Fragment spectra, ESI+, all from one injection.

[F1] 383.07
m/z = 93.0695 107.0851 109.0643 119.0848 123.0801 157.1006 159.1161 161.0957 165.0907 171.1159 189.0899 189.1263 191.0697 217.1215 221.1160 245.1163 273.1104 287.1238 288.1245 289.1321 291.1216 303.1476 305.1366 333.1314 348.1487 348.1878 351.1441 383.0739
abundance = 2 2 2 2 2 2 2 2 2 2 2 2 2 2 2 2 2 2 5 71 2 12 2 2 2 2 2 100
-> Unassigned. It comes off at 7.2 min.

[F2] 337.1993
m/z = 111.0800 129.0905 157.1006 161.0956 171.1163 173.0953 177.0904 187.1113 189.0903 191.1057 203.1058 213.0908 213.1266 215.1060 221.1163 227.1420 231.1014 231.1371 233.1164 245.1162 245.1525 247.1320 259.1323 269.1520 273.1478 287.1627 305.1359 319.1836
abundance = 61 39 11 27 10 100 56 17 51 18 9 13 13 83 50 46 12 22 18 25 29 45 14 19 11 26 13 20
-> By mass alone: 171.1163 C13H15+, 157.1006 C12H13+, 129.0905 C7H13O2+, 111.0800 C7H11O+. It comes off at 7.2 min.

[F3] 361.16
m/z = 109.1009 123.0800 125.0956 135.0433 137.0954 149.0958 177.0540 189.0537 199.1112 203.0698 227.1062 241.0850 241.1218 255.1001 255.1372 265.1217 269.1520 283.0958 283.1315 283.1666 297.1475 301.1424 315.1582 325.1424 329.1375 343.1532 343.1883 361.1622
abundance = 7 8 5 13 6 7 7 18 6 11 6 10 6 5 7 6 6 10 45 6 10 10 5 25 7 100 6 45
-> By mass alone: 149.0958 C10H13O+, 137.0954 C9H13O+, 125.0956 C8H13O+, 123.0800 C8H11O+, 109.1009 C8H13+. It comes off at 7.3 min.

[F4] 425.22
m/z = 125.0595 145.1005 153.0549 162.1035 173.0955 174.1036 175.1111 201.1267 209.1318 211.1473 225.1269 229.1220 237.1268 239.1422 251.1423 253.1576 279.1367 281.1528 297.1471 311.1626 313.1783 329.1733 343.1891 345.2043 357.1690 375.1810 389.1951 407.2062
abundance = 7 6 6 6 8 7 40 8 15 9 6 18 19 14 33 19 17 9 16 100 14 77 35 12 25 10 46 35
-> By mass alone: 145.1005 C11H13+, 125.0595 C7H9O2+. It comes off at 7.3 min.

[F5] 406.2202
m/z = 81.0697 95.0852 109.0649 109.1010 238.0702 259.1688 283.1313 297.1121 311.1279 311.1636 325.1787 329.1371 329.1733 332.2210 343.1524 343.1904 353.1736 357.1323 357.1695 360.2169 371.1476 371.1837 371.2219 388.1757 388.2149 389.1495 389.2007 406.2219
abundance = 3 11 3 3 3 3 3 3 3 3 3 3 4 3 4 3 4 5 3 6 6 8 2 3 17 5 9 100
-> By mass alone: 109.1010 C8H13+, 109.0649 C7H9O+, 95.0852 C7H11+, 81.0697 C6H9+. It comes off at 7.5 min.

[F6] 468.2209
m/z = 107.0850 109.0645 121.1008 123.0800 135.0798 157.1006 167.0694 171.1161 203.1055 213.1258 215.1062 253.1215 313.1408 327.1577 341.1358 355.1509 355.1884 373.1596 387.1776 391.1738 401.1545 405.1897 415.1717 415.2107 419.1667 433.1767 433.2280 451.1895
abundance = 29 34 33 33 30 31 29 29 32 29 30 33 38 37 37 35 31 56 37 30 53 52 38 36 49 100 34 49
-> By mass alone: 171.1161 C13H15+, 157.1006 C12H13+, 135.0798 C9H11O+, 123.0800 C8H11O+, 121.1008 C9H13+, 109.0645 C7H9O+, 107.0850 C8H11+. It comes off at 7.5 min.

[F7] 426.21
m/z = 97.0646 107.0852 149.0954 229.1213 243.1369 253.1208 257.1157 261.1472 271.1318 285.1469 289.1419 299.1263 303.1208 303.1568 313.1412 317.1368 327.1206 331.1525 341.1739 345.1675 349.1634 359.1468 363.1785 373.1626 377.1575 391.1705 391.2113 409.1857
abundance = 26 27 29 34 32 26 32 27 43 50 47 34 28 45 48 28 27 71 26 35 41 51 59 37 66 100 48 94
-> By mass alone: 149.0954 C10H13O+, 107.0852 C8H11+, 97.0646 C6H9O+. It comes off at 7.5 min.

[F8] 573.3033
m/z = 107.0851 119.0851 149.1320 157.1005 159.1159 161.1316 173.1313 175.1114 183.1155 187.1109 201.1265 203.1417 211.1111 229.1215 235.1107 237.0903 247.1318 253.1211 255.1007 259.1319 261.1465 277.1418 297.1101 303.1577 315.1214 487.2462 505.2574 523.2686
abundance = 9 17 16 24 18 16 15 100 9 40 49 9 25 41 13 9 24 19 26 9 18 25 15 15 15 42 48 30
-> By mass alone: 173.1313 C13H17+, 161.1316 C12H17+, 159.1159 C12H15+, 157.1005 C12H13+, 149.1320 C11H17+, 119.0851 C9H11+, 107.0851 C8H11+. It comes off at 7.5 min.

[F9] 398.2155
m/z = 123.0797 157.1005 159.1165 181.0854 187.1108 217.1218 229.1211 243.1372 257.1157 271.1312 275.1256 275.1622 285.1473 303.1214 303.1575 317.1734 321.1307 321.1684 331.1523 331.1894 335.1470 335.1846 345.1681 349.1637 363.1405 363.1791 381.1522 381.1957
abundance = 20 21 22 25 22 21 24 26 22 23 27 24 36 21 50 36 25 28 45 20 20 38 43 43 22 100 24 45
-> By mass alone: 159.1165 C12H15+, 157.1005 C12H13+, 123.0797 C8H11O+. It comes off at 7.6 min.

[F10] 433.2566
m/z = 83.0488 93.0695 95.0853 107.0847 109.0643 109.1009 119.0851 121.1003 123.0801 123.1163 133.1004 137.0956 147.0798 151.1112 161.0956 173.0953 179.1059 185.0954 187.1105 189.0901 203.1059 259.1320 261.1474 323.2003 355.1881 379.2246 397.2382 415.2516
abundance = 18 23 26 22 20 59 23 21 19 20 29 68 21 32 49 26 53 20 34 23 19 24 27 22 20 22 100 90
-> By mass alone: 151.1112 C10H15O+, 137.0956 C9H13O+, 133.1004 C10H13+, 123.1163 C9H15+, 123.0801 C8H11O+, 121.1003 C9H13+, 119.0851 C9H11+, 109.1009 C8H13+, 109.0643 C7H9O+, 107.0847 C8H11+, 95.0853 C7H11+, 93.0695 C7H9+, 83.0488 C5H7O+. It comes off at 7.6 min.

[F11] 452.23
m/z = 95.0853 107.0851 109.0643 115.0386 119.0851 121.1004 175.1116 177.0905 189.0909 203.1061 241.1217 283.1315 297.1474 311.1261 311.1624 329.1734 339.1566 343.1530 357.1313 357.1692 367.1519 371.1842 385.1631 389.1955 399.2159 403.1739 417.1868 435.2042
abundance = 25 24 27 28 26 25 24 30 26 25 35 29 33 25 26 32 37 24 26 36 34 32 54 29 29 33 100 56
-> By mass alone: 121.1004 C9H13+, 119.0851 C9H11+, 115.0386 C5H7O3+, 109.0643 C7H9O+, 107.0851 C8H11+, 95.0853 C7H11+. It comes off at 7.7 min.

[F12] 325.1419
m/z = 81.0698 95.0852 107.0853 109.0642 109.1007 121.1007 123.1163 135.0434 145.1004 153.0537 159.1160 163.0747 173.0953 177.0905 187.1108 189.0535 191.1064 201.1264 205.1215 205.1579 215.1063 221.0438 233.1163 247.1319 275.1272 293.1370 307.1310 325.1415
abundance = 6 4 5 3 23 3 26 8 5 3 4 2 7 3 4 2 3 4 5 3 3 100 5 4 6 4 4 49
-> By mass alone: 145.1004 C11H13+, 123.1163 C9H15+, 109.1007 C8H13+, 107.0853 C8H11+, 81.0698 C6H9+. It comes off at 7.8 min.

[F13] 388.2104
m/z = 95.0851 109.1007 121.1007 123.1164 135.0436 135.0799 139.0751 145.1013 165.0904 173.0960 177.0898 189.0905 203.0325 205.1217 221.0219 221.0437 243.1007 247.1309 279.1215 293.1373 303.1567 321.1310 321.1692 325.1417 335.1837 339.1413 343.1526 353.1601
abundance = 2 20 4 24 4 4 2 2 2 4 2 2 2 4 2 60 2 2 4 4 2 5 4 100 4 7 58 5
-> By mass alone: 123.1164 C9H15+, 109.1007 C8H13+. It comes off at 7.8 min.

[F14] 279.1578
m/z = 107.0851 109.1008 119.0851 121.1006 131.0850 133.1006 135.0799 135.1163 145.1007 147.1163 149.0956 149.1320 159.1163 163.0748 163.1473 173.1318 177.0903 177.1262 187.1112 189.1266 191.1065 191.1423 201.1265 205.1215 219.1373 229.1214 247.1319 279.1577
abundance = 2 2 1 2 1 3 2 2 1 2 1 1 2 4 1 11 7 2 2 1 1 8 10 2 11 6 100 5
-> By mass alone: 173.1318 C13H17+. It comes off at 7.9 min.

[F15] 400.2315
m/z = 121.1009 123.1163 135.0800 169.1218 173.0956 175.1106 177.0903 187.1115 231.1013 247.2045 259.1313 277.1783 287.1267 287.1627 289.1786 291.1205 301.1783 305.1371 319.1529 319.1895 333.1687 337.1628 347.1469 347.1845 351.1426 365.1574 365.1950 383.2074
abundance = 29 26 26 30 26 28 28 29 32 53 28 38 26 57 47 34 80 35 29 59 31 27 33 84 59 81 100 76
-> By mass alone: 169.1218 C10H17O2+, 135.0800 C9H11O+, 123.1163 C9H15+, 121.1009 C9H13+. It comes off at 7.9 min.

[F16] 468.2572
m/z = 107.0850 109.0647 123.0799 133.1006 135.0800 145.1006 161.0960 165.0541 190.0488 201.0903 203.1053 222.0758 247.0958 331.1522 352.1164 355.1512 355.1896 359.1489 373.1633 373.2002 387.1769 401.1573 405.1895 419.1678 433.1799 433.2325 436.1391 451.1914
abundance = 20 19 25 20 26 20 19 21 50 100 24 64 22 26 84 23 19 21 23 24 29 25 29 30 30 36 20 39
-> By mass alone: 145.1006 C11H13+, 135.0800 C9H11O+, 133.1006 C10H13+, 123.0799 C8H11O+, 109.0647 C7H9O+, 107.0850 C8H11+. It comes off at 8.0 min.

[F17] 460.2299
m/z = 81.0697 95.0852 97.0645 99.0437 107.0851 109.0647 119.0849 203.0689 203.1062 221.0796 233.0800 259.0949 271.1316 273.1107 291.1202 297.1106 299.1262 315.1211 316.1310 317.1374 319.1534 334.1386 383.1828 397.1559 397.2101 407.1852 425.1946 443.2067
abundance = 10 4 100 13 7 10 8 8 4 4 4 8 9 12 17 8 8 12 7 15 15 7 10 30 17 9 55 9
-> By mass alone: 119.0849 C9H11+, 109.0647 C7H9O+, 107.0851 C8H11+, 99.0437 C5H7O2+, 97.0645 C6H9O+, 81.0697 C6H9+. It comes off at 8.0 min.

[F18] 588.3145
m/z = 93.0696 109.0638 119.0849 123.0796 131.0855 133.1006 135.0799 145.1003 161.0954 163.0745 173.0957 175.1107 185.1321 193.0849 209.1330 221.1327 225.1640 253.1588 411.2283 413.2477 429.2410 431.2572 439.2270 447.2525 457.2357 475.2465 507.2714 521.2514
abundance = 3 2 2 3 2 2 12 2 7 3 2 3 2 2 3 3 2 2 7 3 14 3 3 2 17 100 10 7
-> By mass alone: 135.0799 C9H11O+. It comes off at 8.0 min.

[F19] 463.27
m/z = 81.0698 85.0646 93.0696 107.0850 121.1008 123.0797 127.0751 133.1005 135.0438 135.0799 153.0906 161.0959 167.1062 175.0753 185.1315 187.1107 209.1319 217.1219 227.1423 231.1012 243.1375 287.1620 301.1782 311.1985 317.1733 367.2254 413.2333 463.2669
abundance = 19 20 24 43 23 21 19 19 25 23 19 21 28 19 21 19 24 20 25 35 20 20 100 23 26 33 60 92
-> By mass alone: 153.0906 C9H13O2+, 135.0799 C9H11O+, 133.1005 C10H13+, 127.0751 C7H11O2+, 123.0797 C8H11O+, 121.1008 C9H13+, 107.0850 C8H11+, 93.0696 C7H9+, 85.0646 C5H9O+, 81.0698 C6H9+. It comes off at 8.1 min.

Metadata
Source given for the study: environmental samples
MS platform: Q Exactive
Study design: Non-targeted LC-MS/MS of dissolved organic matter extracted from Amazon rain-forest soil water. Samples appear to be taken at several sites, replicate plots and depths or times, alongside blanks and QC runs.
Sample metadata: setting: Amazon rain-forest soil; method: C18 reverse phase, positive mode, Q Exactive; extract: solid phase extraction (PPL), methanol; material: soil dissolved organic matter
Dataset: Soil DOM
